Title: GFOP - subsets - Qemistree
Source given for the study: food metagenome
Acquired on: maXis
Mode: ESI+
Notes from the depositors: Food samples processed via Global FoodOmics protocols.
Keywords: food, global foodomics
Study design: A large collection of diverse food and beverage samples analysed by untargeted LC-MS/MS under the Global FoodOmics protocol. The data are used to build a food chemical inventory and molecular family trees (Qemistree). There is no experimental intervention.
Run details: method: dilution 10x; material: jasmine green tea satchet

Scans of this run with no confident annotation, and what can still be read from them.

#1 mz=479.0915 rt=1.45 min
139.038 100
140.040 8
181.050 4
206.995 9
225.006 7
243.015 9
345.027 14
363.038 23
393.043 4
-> Formula: undetermined. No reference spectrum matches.

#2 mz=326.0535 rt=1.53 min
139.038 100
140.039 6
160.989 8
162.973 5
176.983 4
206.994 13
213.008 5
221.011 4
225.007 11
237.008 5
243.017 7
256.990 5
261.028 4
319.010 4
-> Formula: undetermined. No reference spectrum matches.

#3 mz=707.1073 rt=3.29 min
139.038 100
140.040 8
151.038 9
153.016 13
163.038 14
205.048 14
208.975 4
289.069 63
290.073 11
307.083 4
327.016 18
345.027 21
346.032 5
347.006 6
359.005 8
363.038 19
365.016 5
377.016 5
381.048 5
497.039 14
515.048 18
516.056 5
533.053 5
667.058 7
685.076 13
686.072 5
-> Tentative formulas, best first: C30H27O20+, score 0.43; C28H28NaO20+, score 0.13. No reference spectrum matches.
